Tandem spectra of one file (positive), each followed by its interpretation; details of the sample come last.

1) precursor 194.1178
58.0657 17 C3H8N+
59.0497 8 C3H7O+
72.0811 5 C4H10N+
73.0288 4 C3H5O2+
79.0545 2
81.0700 2
83.9300 2
84.9378 2
85.9456 2
89.0598 10
93.0700 4 C7H9+
102.9484 2
107.0498 2 C7H7O+ loss of C4H9NO
107.0857 2
119.0858 2
121.1014 2 C9H13+ loss of C2H3NO2
123.0805 2
125.9643 3
126.1279 6
126.9722 3
130.0173 3
131.9512 4
133.0863 3
135.0442 57 C8H7O2+ loss of C3H9N
135.0804 3 C9H11O+ loss of C2H5NO
135.1170 19 C10H15+ loss of CHNO2
136.0478 5
136.1205 3
149.0964 5 C10H13O+ loss of CH3NO
149.1325 2
149.9617 6
154.9670 3
170.9733 2
172.9778 7
177.0914 5 C11H13O2+ loss of NH3
194.1178 100 C11H16NO2+ precursor
ID: Best ion formula, uncertain: C11H16NO2+. Observed at 3.0 min.
Possible structures for C11H16NO2 [M]+ (probability): 35% (3-carboxyphenyl)methyl-trimethylazanium, C[N+](C)(C)Cc1cccc(C(=O)O)c1; 5% (4-carboxyphenyl)methyl-trimethylazanium, C[N+](C)(C)Cc1ccc(C(=O)O)cc1; 60% other

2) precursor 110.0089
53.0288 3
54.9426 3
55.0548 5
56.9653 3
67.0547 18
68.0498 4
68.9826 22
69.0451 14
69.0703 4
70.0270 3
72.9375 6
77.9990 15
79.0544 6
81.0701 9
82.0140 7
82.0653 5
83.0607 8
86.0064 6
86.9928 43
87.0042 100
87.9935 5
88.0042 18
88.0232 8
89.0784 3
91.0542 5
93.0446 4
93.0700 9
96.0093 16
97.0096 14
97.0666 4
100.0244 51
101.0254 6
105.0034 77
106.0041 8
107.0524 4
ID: Probably not a sample metabolite as such: magnesium adduct ion, MgC3H4NO2+. Observed at 3.0 min.

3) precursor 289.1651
53.9030 4
55.0547 4
69.0704 7 C5H9+
74.0968 5
81.0702 15 C6H9+
83.0860 4
90.9768 79
95.0856 34 C7H11+
97.0650 43 C6H9O+
99.0442 20 C5H7O2+
99.0806 7 C6H11O+
101.0599 15 C5H9O2+
105.0699 4 C8H9+
109.0652 5 C7H9O+
109.1015 11 C8H13+
111.0439 5 C6H7O2+
111.0807 6 C7H11O+
113.0598 4
121.0651 9 C8H9O+
123.0806 42 C8H11O+
125.0600 7 C7H9O2+
139.0755 43 C8H11O2+
140.0790 6
141.0912 47 C8H13O2+
151.0756 6 C9H11O2+
165.0912 7
167.0705 100
168.0741 9
169.0858 10 C9H13O3+
185.0810 25 C9H13O4+
187.0966 8 C9H15O4+
207.1393 4
220.9348 19
238.9500 4
255.1588 9
271.1542 18 C14H23O5+ loss of H2O
ID: The ion is C14H25O6+. Another ion of the same compound would help confirm this. Observed at 3.0 min.

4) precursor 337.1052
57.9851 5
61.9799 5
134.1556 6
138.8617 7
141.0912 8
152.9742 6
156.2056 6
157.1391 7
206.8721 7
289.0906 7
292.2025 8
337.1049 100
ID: Best ion formula, uncertain: C18H18NaO5+. This scan alone may not settle the call. Observed at 3.0 min.

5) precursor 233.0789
55.0548 6 C4H7+
59.0496 10 C3H7O+
67.0546 8 C5H7+
69.0703 14 C5H9+
71.0496 11 C4H7O+
73.0288 20 C3H5O2+
79.0546 9 C6H7+
81.0700 5 C6H9+
87.0806 6 C5H11O+
95.0857 21 C7H11+
97.0649 85 C6H9O+
98.0683 8
99.0442 31 C5H7O2+
101.0599 25 C5H9O2+
109.1013 9 C8H13+
111.0442 18 C6H7O2+
113.0597 16 C6H9O2+
115.0755 7 C6H11O2+
121.1014 5 C9H13+
123.0805 15 C8H11O+
125.0599 5 C7H9O2+
129.0547 16 C6H9O3+
131.0703 13 C6H11O3+
137.0962 14 C9H13O+ loss of C2HNaO3
144.1386 16
155.0709 9 C8H11O3+ loss of C3H3NaO
157.0863 14 C8H13O3+ loss of C3HNaO
164.9302 9
173.0812 19 C8H13O4+ loss of C3HNa
186.1852 14
188.0920 6
196.8384 5
199.1330 19
215.1280 15
217.1075 46
233.0788 100 C11H14NaO4+ precursor
ID: C11H14NaO4+; most likely C11H14O4 as [M+Na]+. No structure assigned. Class: Benzene and substituted derivatives. Another ion of the same compound would help confirm this. Observed at 3.0 min.

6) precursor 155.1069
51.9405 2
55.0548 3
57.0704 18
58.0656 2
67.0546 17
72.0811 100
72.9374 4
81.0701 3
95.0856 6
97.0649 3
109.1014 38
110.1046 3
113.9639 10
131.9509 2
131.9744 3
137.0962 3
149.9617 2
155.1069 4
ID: The ion is C9H15O2+. This scan alone may not settle the call. Some main peaks are unassigned, so the spectrum may be mixed. Observed at 3.0 min.

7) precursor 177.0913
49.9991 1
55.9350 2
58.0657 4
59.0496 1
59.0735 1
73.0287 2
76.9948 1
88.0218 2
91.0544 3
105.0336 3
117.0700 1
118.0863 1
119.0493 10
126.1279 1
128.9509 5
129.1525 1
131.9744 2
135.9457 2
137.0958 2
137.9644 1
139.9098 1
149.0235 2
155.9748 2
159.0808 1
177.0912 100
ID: The ion is C11H13O2+. This scan alone may not settle the call. Observed at 3.1 min.

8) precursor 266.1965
58.0657 6
59.0496 15 C3H7O+
68.9498 5
87.0442 25 C4H7O2+
89.0599 76 C4H9O2+
90.0633 5
95.0490 5 C6H7O+
103.0751 7 C5H11O2+
105.0337 37 C7H5O+
113.0596 4 C6H9O2+
121.0652 5 C8H9O+
126.1279 10
133.0861 100 C6H13O3+
134.0892 6
141.1443 5
163.0756 31
208.9274 6
231.1382 13
249.1132 6
250.0369 5
ID: C12H28NO5+; most likely C12H24O5 as [M+NH4]+. No structure assigned. Observed at 3.1 min.
Possible structures for C12H24O5 [M+NH4]+ (probability): 6% CC1COCCOCCOCCOC(C)CO1 (in silico); 5% 3-methyl-1,4,7,10,13-pentaoxacyclohexadecane, CC1COCCCOCCOCCOCCO1; 4% 1,4,7,10,14-pentaoxacycloheptadecane, C1COCCCOCCOCCOCCOC1; 85% other

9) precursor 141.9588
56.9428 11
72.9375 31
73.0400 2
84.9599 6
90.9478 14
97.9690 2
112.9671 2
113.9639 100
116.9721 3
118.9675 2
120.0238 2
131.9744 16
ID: Reads as inorganic or metal-containing ion. Observed at 3.1 min.

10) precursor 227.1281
67.0547 11 C5H7+
69.0704 22 C5H9+
71.0495 10 C4H7O+
72.0811 13
79.0546 15 C6H7+
81.0701 31 C6H9+
90.9768 100
93.0700 11 C7H9+
95.0492 10 C6H7O+
95.0857 37 C7H11+
97.0649 6 C6H9O+
105.0336 7 C7H5O+
105.0702 10 C8H9+
109.0650 13 C7H9O+
109.1014 6 C8H13+
113.0598 42 C6H9O2+
121.1013 9 C9H13+
123.0442 16 C7H7O2+
123.0806 80 C8H11O+
124.0840 9
133.0650 7 C9H9O+ loss of C3H10O3
141.0549 7 C7H9O3+ loss of C5H10O
141.0913 6 C8H13O2+ loss of C4H6O2
145.1012 6 C11H13+ loss of CH6O4
149.0598 24 C9H9O2+ loss of C3H10O2
149.0961 7 C10H13O+ loss of C2H6O3
151.0756 57 C9H11O2+ loss of C3H8O2
158.9642 7
163.9649 6
169.0862 14 C9H13O3+ loss of C3H6O
181.1225 7 C11H17O2+ loss of CH2O2
184.0998 9
191.1064 9 C12H15O2+ loss of 2 H2O
193.1224 7
209.1175 14 C12H17O3+ loss of H2O
227.1281 47 C12H19O4+ precursor
ID: C12H19O4+; most likely C12H18O4 as [M+H]+. No structure assigned. Observed at 3.1 min.
Possible structures for C12H18O4 [M+H]+ (probability): 10% bis(prop-2-enyl) hexanedioate, C=CCOC(=O)CCCCC(=O)OCC=C; 90% other

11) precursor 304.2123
67.0546 7 C5H7+
69.0703 13 C5H9+
74.0967 5
81.0702 8 C6H9+
90.9768 100
91.0543 5 C7H7+
95.0856 13 C7H11+
99.0443 10 C5H7O2+
101.0599 18 C5H9O2+
109.0647 8 C7H9O+
109.1015 11 C8H13+
111.1169 12 C8H15+
119.0857 37 C9H11+
121.0649 6 C8H9O+
123.0805 7 C8H11O+
127.0391 9 C6H7O3+
127.0753 9 C7H11O2+
137.0599 31 C8H9O2+
137.0962 64 C9H13O+
147.0805 15 C10H11O+
151.0755 10 C9H11O2+
155.0703 29 C8H11O3+
155.1073 24 C9H15O2+
165.0910 35 C10H13O2+
169.0863 13
173.0809 68 C8H13O4+
183.1017 19
187.0967 8 C9H15O4+
201.1122 39 C10H17O4+
241.1439 41 C13H21O4+ loss of C2H9NO
259.1542 35 C13H23O5+ loss of C2H7N
260.1576 9
269.1750 29 C15H25O4+ loss of H2O + NH3
270.1786 6
271.1537 23
304.2117 26 C15H30NO5+ precursor
ID: Best ion formula, uncertain: C15H30NO5+. Another ion of the same compound would help confirm this. Observed at 3.1 min.

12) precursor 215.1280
55.0184 2
67.0546 10 C5H7+
69.0703 3
79.0545 3
80.9481 3
81.0701 5 C6H9+
83.0493 3
83.0857 4
85.0650 3
91.0543 17 C7H7+
93.0700 5 C7H9+
95.0855 3
97.0649 7 C6H9O+
99.0440 2
101.0235 2
105.0700 9 C8H9+
107.0856 12 C8H11+
109.1013 20 C8H13+
111.0442 2
113.0597 3
117.0699 3
119.0857 4
123.1170 4 C9H15+ loss of C2H4O4
133.1013 100 C10H13+ loss of CH6O4
134.1046 12
143.0857 4 C11H11+ loss of H8O4
151.1119 53 C10H15O+ loss of CH2O2 + H2O
152.1152 6
161.0962 16 C11H13O+ loss of 3 H2O
169.1227 3
179.1068 8 C11H15O2+ loss of 2 H2O
197.1173 11 C11H17O3+ loss of H2O
215.1281 76 C11H19O4+ precursor
ID: A weak lead: FA 11:2;O2, C11H18O4, [M+H]+. Observed at 3.1 min.

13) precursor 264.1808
55.0548 4 C4H7+
67.0546 2
69.0703 4
83.0857 6 C6H11+
97.1013 23 C7H13+
107.0856 6 C8H11+
125.0599 3
125.0962 33 C8H13O+
126.0995 3
135.0806 3
143.0705 9 C7H11O3+
143.1068 2
153.0912 3
161.0810 3
171.1017 16 C9H15O3+ loss of C3H11NO2
189.1122 26 C9H17O4+ loss of C3H9NO
190.1156 2
211.1330 2
229.1437 100 C12H21O4+ loss of H2O + NH3
230.1470 14
ID: [M+NH4]+ of C12H22O5; a weak lead is 9-(3-hydroxypropoxy)-9-oxononanoic acid, O=C(O)CCCCCCCC(=O)OCCCO or something close to it. Observed at 3.2 min.
Possible structures for C12H22O5 [M+NH4]+ (probability): 31% 9-(3-hydroxypropoxy)-9-oxononanoic acid, O=C(O)CCCCCCCC(=O)OCCCO; 19% 9-(2-hydroxypropoxy)-9-oxononanoic acid, CC(O)COC(=O)CCCCCCCC(=O)O; 50% other

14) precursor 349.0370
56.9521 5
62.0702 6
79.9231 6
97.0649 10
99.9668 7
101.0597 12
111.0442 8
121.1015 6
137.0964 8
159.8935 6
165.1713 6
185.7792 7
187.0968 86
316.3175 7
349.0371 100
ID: The ion is C12H14KN4O4S+. Another ion of the same compound would help confirm this. Observed at 3.2 min.

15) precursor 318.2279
58.0657 6
59.0496 3
69.0703 3
79.0545 4
81.0702 4 C6H9+
95.0856 9 C7H11+
97.0650 11 C6H9O+
99.0441 12 C5H7O2+
101.0599 6 C5H9O2+
105.0698 4 C8H9+
109.0650 4 C7H9O+
109.1014 4
113.0600 4
115.0755 10 C6H11O2+
123.0806 44 C8H11O+
135.1172 3
137.0962 3
140.1441 3
141.0912 12 C8H13O2+
149.0962 3
151.0755 73 C9H11O2+
152.0788 7
157.0862 3
165.0912 3
169.0861 80 C9H13O3+
170.0891 6
177.0910 4
179.1066 4
187.0967 100 C9H15O4+
188.1000 12
255.1593 66 C14H23O4+ loss of C2H9NO
256.1628 15
273.1699 67 C14H25O5+ loss of C2H7N
274.1733 11
279.0291 3
318.2279 15 C16H32NO5+ precursor
ID: C16H32NO5+; most likely C16H28O5 as [M+NH4]+. No structure assigned. Observed at 3.3 min.

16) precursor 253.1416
81.0701 2 C6H9+
87.0440 2 C4H7O2+
90.9767 3
91.0543 3 C7H7+
93.0700 2 C7H9+
97.0648 2 C6H9O+
107.0855 2 C8H11+
109.1014 2 C8H13+
111.0805 2 C7H11O+
113.0596 3 C6H9O2+
115.0756 4 C6H11O2+
119.0857 3 C9H11+
121.0649 4 C8H9O+
121.1014 3 C9H13+
123.0805 6 C8H11O+
126.1098 2
133.1014 7 C10H13+
139.0756 7 C8H11O2+
149.0598 3
151.0756 5 C9H11O2+
151.1118 5 C10H15O+
161.0966 2 C11H13O+ loss of CH9NaO3
163.0757 3
165.0906 2 C10H13O2+ loss of C2H9NaO2
167.0706 3
169.0862 2 C9H13O3+ loss of C3H9NaO
175.1119 2 C12H15O+ loss of H7NaO3
177.0919 2
179.1062 5 C11H15O2+ loss of CH7NaO2
193.1223 2 C12H17O2+ loss of H5NaO2
195.1003 3 C9H16NaO3+ loss of C3H6O
197.1173 3 C11H17O3+ loss of CH5NaO
199.7727 2
217.1226 2
237.1486 3
253.1415 100 C12H22NaO4+ precursor
ID: C12H22NaO4+; most likely C12H22O4 as [M+Na]+. No structure assigned. Another ion of the same compound would help confirm this. Observed at 3.3 min.

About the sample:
Species: Mus musculus
Mass spectrometer: Q Exactive
Method: C18 positive mode DDA Q Exactive
Material: serum
Data set: Maternal Infant Mouse Antibiotics
Tags: antibiotics, milk
